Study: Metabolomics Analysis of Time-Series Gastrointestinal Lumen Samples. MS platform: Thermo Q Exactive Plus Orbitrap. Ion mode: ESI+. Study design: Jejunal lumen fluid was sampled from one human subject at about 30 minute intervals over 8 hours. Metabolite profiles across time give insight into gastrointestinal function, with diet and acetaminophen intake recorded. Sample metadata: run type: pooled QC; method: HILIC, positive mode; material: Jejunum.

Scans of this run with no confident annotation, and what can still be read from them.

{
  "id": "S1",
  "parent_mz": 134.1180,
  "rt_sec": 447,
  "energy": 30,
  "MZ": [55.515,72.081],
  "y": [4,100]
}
Ion C6H16NO2+, likely [M+H]+ of C6H15NO2; structure open. This scan alone may not settle the call.
Annotated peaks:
72.081: C4H10N+ (C2H6O2 lost)

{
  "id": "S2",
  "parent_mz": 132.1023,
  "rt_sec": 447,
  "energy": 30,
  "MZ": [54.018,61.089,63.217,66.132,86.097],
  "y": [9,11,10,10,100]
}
Ion C6H14NO2+, likely [M+H]+ of C6H13NO2; structure open. Class: Carboxylic acids and derivatives.
Chance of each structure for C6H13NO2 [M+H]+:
Isoleucine, CCC(C)C(N)C(=O)O: 27%
Leucine, CC(C)CC(N)C(=O)O: 7%
Norleucine, CCCCC(N)C(=O)O: 3%
something else: 63%
Annotated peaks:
86.097: C5H12N+ (CH2O2 lost)

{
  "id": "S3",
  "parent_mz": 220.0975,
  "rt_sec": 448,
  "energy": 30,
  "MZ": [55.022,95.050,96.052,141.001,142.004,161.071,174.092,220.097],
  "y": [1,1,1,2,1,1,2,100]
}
Tentative composition C12H14NO3+.

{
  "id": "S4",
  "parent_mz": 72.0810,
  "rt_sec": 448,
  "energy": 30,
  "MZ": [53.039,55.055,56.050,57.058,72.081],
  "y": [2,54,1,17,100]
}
The ion is C4H10N+.
Annotated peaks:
55.055: C4H7+ (NH3 lost)
72.081: C4H10N+ (precursor)

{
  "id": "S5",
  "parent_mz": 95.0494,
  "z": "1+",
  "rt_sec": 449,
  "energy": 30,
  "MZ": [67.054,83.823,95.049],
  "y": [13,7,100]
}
The ion is C6H7O+. This scan alone may not settle the call.
Annotated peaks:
67.054: C5H7+ (CO lost)
95.049: C6H7O+ (precursor)

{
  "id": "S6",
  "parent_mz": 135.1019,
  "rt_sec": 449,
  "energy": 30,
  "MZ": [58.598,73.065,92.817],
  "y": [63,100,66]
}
The ion is C6H15O3+. This scan alone may not settle the call.

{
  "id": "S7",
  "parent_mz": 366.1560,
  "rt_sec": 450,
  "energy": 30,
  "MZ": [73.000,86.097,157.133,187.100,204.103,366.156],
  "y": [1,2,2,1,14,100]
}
Tentative composition C18H24NO7+.
Annotated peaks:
86.097: C5H12N+
187.100: C12H13NO+•
204.103: C12H14NO2+
366.156: C18H24NO7+ (precursor)

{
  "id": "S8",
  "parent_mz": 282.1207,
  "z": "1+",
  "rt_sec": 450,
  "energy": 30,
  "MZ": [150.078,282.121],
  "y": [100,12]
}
The ion is C11H16N5O4+. This scan alone may not settle the call.
Annotated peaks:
150.078: C6H8N5+
282.121: C11H16N5O4+ (precursor)

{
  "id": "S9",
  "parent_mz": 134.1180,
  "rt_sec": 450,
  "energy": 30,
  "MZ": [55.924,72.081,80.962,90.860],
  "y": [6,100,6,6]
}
Ion C6H16NO2+, likely [M+H]+ of C6H15NO2; structure open.
Annotated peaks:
72.081: C4H10N+ (C2H6O2 lost)

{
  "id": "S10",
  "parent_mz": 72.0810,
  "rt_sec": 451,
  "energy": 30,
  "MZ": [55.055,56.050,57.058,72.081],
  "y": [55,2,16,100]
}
The ion is C4H10N+.
Annotated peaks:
55.055: C4H7+ (NH3 lost)
72.081: C4H10N+ (precursor)

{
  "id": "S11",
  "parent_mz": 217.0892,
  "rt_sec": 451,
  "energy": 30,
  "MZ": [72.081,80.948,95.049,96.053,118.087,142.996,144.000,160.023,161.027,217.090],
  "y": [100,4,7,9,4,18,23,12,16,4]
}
Low-mass fragments fit 95.049 C6H7O+. The spectrum may be mixed.

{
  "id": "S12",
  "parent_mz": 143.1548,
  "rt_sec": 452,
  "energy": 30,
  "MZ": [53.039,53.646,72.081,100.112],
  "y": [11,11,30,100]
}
Ion C8H19N2+, likely [M+H]+ of C8H18N2; structure open.
Annotated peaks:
53.039: C4H5+ (C4H14N2 lost)
72.081: C4H10N+ (C4H9N lost)
100.112: C6H14N+ (C2H5N lost)

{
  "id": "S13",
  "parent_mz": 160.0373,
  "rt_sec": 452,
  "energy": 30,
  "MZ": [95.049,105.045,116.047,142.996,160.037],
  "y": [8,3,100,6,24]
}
Likely phenylcarbamic acid, O=C(O)Nc1ccccc1 (C7H7NO2, [M+Na]+).
Chance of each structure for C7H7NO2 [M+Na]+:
phenylcarbamic acid, O=C(O)Nc1ccccc1: 72%
something else: 28%
Annotated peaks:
95.049: C6H7O+ (CNNaO lost)
116.047: C6H7NNa+ (CO2 lost)
160.037: C7H7NNaO2+ (precursor)

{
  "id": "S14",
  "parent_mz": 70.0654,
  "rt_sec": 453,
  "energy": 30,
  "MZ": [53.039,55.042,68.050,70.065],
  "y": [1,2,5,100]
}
The ion is C4H8N+.

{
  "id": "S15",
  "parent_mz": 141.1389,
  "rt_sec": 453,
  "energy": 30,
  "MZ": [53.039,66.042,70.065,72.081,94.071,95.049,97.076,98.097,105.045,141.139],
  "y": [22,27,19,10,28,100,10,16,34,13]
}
Ion C8H17N2+, likely [M+H]+ of C8H16N2; structure open. Much of the strong signal is not assigned to this ion. The spectrum may be mixed.

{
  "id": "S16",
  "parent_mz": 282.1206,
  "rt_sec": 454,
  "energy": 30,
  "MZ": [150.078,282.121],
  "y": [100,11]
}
The ion is C11H16N5O4+. This scan alone may not settle the call.
Annotated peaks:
150.078: C6H8N5+
282.121: C11H16N5O4+ (precursor)

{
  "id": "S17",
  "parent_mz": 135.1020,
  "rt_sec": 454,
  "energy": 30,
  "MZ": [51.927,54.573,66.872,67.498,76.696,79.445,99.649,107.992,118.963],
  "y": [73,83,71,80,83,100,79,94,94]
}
Ion C6H15O3+, likely [M+H]+ of C6H14O3; structure open. Much of the strong signal is not assigned to this ion.

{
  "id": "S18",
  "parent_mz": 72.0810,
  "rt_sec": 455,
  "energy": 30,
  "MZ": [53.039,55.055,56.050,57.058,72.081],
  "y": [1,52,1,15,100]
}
The ion is C4H10N+.
Annotated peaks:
55.055: C4H7+ (NH3 lost)
72.081: C4H10N+ (precursor)

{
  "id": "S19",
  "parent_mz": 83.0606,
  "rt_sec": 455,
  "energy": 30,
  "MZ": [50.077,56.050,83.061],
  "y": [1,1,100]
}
Ion C4H7N2+, likely [M+H]+ of C4H6N2; structure open. This scan alone may not settle the call.
Chance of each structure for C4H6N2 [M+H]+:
Fomepizole, Cc1cn[nH]c1: 37%
1-Methylimidazole, Cn1ccnc1: 14%
4-methylimidazole, Cc1cnc[nH]1: 5%
something else: 44%
Annotated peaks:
56.050: C3H6N+ (HCN lost)
83.061: C4H7N2+ (precursor)

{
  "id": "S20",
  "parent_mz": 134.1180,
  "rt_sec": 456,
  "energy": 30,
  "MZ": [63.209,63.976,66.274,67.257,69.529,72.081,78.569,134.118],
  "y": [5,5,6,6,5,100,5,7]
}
The ion is C6H16NO2+.
Annotated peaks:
72.081: C4H10N+ (C2H6O2 lost)
134.118: C6H16NO2+ (precursor)

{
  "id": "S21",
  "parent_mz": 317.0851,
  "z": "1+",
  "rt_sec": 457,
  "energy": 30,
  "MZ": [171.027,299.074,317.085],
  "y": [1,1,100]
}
Tentative composition C11H18NaO9+.
Annotated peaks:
171.027: C5H8NaO5+
299.074: C11H16NaO8+ (H2O lost)
317.085: C11H18NaO9+ (precursor)

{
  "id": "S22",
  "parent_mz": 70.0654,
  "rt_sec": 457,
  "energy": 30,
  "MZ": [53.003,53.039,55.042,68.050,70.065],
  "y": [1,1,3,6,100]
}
The ion is C4H8N+.

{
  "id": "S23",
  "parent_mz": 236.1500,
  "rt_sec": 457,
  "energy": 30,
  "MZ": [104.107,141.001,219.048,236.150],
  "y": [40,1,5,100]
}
Tentative composition C10H22NO5+.
Chance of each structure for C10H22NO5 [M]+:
C[N+](C)(C)CCOC1OC(CO)C(O)C1O (in silico): 9%
C[N+](C)(C)CCOC1OCC(O)C(O)C1O (in silico): 6%
something else: 85%
Annotated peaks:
104.107: C5H14NO+
236.150: C10H22NO5+ (precursor)

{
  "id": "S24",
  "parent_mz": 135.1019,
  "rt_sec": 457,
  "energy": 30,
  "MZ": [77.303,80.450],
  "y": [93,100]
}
The ion is C6H15O3+. This scan alone may not settle the call. Much of the strong signal is not assigned to this ion.

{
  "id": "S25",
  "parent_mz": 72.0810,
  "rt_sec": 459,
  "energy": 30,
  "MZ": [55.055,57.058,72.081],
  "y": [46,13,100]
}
The ion is C4H10N+.
Annotated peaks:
55.055: C4H7+ (NH3 lost)
72.081: C4H10N+ (precursor)

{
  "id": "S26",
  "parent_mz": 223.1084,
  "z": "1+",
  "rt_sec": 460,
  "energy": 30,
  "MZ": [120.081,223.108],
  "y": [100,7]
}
[M+H]+ of C11H14N2O3; probably Glycyl-phenylalanine, NCC(=O)NC(Cc1ccccc1)C(=O)O or a near isomer. Class: Carboxylic acids and derivatives. This scan alone may not settle the call.
Chance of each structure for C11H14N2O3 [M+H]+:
Glycyl-phenylalanine, NCC(=O)NC(Cc1ccccc1)C(=O)O: 87%
something else: 13%
Annotated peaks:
120.081: C8H10N+
223.108: C11H15N2O3+ (precursor)

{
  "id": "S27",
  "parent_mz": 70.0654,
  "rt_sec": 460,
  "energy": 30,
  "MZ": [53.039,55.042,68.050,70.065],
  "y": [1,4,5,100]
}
The ion is C4H8N+.

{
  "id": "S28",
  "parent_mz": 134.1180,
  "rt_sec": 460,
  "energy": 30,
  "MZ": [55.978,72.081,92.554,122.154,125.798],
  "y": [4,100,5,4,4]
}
Ion C6H16NO2+, likely [M+H]+ of C6H15NO2; structure open.
Annotated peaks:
72.081: C4H10N+ (C2H6O2 lost)

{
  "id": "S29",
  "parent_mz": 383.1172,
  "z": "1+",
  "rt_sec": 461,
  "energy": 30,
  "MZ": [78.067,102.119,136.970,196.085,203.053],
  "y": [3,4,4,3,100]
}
Tentative composition C12H24NaO12+.
Annotated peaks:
203.053: C6H12NaO6+

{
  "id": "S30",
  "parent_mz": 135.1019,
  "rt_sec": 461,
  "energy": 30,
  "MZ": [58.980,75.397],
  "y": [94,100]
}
Tentative composition C6H15O3+. This scan alone may not settle the call. Much of the strong signal is not assigned to this ion.

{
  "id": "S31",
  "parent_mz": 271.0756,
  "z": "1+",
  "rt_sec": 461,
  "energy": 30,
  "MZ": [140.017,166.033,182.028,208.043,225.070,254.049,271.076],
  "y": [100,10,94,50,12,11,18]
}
Likely 3-(Cystein-S-yl)paracetamol, CC(=O)Nc1ccc(O)c(SCC(N)C(=O)O)c1 (C11H14N2O4S, [M+H]+).
Chance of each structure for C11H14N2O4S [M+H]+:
3-(Cystein-S-yl)paracetamol, CC(=O)Nc1ccc(O)c(SCC(N)C(=O)O)c1: 74%
CC(=O)Nc1ccc(O)cc1SCC(N)C(=O)O: 4%
something else: 22%
Annotated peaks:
140.017: C6H6NOS+
166.033: C8H8NOS+
182.028: C8H8NO2S+ from *Sc1cc(NC(C)=O)ccc1O
208.043: C10H10NO2S+ (CH5NO2 lost)
225.070: C10H13N2O2S+ (CH2O2 lost)
254.049: C11H12NO4S+ (NH3 lost)
271.076: C11H15N2O4S+ (precursor)

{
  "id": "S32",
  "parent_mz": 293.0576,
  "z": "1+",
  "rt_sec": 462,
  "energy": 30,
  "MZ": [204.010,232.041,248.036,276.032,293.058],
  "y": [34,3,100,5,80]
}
Likely 3-(Cystein-S-yl)paracetamol, CC(=O)Nc1ccc(O)c(SCC(N)C(=O)O)c1 (C11H14N2O4S, [M+Na]+).
Chance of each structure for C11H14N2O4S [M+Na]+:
3-(Cystein-S-yl)paracetamol, CC(=O)Nc1ccc(O)c(SCC(N)C(=O)O)c1: 75%
something else: 25%
Annotated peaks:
204.010: C8H7NNaO2S+ (C3H7NO2 lost)
248.036: C10H11NNaO3S+ (CH3NO lost)
276.032: C11H11NNaO4S+ (NH3 lost)
293.058: C11H14N2NaO4S+ (precursor)

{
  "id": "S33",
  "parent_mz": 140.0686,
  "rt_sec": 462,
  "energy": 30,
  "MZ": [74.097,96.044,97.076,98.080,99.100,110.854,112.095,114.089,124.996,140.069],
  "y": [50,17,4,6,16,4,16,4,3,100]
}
The ion is C5H11NNaO2+. Another ion of the same compound would help confirm this.

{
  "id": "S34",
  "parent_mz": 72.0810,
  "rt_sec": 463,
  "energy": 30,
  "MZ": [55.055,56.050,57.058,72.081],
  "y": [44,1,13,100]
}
The ion is C4H10N+.
Annotated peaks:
55.055: C4H7+ (NH3 lost)
72.081: C4H10N+ (precursor)
